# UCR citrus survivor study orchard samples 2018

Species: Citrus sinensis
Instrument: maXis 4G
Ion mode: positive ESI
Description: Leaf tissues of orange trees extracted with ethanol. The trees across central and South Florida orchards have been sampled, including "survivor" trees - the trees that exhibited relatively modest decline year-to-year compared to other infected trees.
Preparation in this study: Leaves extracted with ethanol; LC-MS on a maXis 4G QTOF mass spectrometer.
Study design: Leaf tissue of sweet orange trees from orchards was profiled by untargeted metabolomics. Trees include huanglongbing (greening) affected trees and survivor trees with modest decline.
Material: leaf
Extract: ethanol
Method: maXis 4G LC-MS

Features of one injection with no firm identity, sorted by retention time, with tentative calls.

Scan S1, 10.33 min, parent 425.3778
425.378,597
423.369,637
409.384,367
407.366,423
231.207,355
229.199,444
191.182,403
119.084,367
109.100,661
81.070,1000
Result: Composition C30H49O+; not identified further. Much of the strong signal is not assigned to this ion.

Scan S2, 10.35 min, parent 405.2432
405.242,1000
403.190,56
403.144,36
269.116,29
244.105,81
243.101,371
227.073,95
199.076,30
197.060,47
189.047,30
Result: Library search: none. Formula: undetermined.

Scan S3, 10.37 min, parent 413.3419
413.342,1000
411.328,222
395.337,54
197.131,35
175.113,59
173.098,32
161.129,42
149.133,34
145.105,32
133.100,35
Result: Ion formula probably C28H45O2+.

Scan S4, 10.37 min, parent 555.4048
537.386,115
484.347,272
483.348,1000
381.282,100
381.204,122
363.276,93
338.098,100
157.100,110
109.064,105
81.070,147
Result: Ion formula probably C35H55O5+.
Peak formulas, by exact mass: 81.070 C6H9+ | 109.064 C7H9O+ | 157.100 C12H13+ | 483.348 C31H47O4+

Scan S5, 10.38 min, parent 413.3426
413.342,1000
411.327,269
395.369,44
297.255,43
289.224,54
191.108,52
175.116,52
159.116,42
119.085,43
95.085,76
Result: Ion formula probably C28H45O2+.

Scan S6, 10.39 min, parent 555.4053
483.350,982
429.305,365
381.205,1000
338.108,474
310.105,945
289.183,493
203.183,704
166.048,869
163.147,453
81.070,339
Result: Ion formula probably C35H55O5+. This scan alone may not settle the call. Much of the strong signal is not assigned to this ion.

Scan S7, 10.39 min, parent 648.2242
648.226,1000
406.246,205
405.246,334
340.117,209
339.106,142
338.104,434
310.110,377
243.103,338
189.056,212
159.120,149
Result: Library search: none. Formula: undetermined.

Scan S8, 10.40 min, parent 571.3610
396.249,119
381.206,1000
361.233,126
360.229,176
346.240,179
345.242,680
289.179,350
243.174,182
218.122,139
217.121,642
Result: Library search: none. Formula: undetermined.
